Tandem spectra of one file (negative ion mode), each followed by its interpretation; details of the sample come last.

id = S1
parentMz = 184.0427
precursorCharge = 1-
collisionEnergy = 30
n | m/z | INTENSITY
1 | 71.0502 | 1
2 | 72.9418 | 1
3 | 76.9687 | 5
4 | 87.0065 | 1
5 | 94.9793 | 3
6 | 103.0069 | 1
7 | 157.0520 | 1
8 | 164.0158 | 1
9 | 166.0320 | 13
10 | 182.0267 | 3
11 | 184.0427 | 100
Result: Precursor loses H2O to 166.0320. No formula scored well. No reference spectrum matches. Retention time: 9.1 min.

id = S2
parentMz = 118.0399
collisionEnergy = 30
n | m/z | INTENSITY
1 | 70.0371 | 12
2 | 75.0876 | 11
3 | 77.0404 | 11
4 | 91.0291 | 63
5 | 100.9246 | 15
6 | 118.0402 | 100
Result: Precursor loses HCN to 91.0291, CH4S to 70.0371. No formula scored well. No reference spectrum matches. Retention time: 9.1 min.

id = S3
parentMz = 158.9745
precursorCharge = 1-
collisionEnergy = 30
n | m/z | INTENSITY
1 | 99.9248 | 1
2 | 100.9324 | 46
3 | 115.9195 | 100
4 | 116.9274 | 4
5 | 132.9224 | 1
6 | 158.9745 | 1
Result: Reads as inorganic or metal-containing ion. Retention time: 9.1 min.

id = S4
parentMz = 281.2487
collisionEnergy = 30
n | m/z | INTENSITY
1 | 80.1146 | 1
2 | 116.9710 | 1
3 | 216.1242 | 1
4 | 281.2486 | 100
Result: Ion formula probably C18H33O2-. Retention time: 9.1 min.

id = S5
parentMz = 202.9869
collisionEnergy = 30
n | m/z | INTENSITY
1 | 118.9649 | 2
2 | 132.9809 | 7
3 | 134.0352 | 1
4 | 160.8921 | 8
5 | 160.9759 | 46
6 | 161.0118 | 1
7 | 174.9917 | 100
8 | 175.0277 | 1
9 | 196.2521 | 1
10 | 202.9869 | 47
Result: Precursor loses CO to 174.9917, C2H2O to 160.9759. Ranked ion formulas (unconfirmed): C5H4N2O5P- (74% of fragment height). Under C5H4N2O5P-: main product ions: 174.9917 C4H4N2O4P-, 160.9759 C3H2N2O4P-, 132.9809 C2H2N2O3P-. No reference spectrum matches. Retention time: 9.1 min.

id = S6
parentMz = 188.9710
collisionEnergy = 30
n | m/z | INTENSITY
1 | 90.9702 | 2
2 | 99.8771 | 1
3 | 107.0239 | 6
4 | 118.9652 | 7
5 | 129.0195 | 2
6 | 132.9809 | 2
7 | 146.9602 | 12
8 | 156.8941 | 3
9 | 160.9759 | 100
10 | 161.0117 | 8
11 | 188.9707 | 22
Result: Reads as inorganic or metal-containing ion. Retention time: 9.1 min.

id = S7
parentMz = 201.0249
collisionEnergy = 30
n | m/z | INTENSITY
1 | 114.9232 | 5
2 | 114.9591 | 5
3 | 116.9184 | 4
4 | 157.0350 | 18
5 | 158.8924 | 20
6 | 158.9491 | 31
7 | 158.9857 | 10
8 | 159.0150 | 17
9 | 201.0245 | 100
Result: Reads as inorganic or metal-containing ion. Retention time: 9.1 min.

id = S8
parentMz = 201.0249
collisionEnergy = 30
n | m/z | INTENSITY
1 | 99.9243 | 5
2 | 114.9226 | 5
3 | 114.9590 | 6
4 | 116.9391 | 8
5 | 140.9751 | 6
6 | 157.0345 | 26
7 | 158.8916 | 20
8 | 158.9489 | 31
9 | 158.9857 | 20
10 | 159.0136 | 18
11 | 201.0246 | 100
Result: Reads as inorganic or metal-containing ion. Retention time: 9.1 min.

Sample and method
Sample origin: Homo sapiens
Mass spectrometer: Thermo Q Exactive HF hybrid Orbitrap
Preparation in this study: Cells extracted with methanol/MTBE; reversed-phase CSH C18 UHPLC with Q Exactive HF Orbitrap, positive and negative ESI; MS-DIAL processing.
Sample metadata: time: 12 days; genotype: HADHA mutant; method: reversed phase C18, negative mode; material: iPSC-derived cardiomyocytes; mass range: lowmz; treatment: fatty acid supplementation
Data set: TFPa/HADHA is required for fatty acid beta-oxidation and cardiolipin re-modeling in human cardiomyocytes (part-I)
